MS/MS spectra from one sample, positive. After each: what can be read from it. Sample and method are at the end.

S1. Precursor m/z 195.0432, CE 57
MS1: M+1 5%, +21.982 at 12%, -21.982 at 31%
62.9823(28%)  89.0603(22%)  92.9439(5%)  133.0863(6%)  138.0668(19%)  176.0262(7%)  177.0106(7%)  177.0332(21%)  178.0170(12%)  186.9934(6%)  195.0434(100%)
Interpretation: Losses from the precursor: NH3 to 178.0170, H2O to 177.0332. Low-mass fragments fit 89.0603 C4H9O2+. Possible markers: 89.0603 (polyethylene glycol unit). Eluted at 2.8 min.

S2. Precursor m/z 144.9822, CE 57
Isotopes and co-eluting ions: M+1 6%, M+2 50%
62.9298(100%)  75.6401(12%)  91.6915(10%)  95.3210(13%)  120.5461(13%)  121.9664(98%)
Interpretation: Reads as inorganic or metal-containing ion. Eluted at 2.8 min.

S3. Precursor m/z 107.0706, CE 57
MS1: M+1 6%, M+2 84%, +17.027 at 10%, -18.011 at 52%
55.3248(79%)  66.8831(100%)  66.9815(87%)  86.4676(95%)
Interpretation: Ion formula probably C4H11O3+. Possibly formed in the source. Much of the strong signal is not assigned to this ion. Eluted at 2.9 min.

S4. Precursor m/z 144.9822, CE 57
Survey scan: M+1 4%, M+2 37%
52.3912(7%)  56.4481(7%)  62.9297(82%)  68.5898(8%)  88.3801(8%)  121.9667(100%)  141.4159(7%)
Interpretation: Reads as inorganic or metal-containing ion. Eluted at 2.9 min.

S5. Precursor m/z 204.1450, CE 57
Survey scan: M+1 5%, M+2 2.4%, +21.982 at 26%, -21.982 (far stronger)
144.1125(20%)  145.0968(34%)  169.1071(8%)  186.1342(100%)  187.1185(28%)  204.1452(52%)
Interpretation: Losses from the precursor: NH3 to 187.1185, H2O to 186.1342. Eluted at 2.9 min.

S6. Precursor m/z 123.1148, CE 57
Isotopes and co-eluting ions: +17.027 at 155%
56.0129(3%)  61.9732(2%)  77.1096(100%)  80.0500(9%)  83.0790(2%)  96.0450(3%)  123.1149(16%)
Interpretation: Losses from the precursor: CH2O2 to 77.1096. Eluted at 3.0 min.

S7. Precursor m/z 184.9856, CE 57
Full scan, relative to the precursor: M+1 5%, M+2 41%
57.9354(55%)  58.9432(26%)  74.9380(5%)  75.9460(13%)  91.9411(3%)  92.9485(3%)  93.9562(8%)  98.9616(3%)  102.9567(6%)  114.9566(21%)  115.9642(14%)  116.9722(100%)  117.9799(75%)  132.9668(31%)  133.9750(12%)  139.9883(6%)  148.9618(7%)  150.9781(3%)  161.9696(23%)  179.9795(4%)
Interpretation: Reads as inorganic or metal-containing ion. Eluted at 3.0 min.

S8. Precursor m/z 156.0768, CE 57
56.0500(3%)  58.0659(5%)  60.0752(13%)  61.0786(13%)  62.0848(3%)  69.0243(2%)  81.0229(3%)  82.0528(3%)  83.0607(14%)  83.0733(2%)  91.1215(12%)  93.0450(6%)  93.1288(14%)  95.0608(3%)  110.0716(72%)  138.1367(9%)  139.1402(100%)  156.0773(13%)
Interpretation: Ion formula C6H10N3O2+; adduct and structure open. Much of the strong signal is not assigned to this ion. The spectrum may be mixed. Eluted at 3.0 min.

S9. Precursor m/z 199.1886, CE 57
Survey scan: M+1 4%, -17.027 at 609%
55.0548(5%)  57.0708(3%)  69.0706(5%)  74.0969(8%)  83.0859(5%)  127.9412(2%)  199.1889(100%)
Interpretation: [M+H]+ of C12H23NO; best candidate, uncertain: Azacyclotridecan-2-one, O=C1CCCCCCCCCCCN1. The selected precursor is its M+1 isotope peak. Eluted at 3.0 min.

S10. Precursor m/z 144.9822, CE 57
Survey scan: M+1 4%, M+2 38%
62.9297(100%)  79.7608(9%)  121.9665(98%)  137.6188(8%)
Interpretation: Reads as inorganic or metal-containing ion. Eluted at 3.1 min.

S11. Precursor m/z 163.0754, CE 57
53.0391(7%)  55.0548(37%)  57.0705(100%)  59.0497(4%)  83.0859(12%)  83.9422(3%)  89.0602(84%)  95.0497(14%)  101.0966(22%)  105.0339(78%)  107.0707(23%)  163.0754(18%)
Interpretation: Ion formula probably C10H11O2+. Possibly formed in the source. The spectrum may be mixed. Eluted at 3.1 min.

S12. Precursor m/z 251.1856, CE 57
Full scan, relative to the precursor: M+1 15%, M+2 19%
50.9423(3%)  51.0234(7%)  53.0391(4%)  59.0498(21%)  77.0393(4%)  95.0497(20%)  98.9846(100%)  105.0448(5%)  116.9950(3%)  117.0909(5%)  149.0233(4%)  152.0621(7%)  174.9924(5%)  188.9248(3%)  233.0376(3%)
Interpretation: Ion C12H27O5+, likely [M+H]+ of C12H26O5; structure open. Much of the strong signal is not assigned to this ion. Eluted at 3.1 min.

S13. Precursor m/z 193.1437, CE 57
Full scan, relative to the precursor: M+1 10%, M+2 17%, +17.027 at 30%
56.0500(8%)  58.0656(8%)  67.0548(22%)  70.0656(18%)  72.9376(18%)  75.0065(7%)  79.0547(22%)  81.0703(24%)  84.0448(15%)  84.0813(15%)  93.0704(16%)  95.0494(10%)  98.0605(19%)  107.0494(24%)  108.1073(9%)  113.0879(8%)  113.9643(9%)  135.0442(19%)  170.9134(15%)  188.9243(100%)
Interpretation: Low-mass fragments fit 84.0813 C5H10N+, 70.0656 C4H8N+, 58.0656 C3H8N+, 56.0500 C3H6N+. Possible markers: 70.0656 (proline immonium). Eluted at 3.1 min.

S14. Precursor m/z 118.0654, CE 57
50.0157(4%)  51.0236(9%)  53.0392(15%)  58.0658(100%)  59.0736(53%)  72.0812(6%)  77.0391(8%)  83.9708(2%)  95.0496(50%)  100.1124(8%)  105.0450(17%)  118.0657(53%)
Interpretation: Ion formula C8H8N+; adduct and structure open. The spectrum may be mixed. Eluted at 3.1 min.

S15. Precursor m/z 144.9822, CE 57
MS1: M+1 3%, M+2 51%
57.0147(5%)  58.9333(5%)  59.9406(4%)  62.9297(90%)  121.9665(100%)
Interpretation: Reads as inorganic or metal-containing ion. Eluted at 3.1 min.

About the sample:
Instrument: Thermo Q Exactive HF hybrid Orbitrap
Run details: run type: blank
Title: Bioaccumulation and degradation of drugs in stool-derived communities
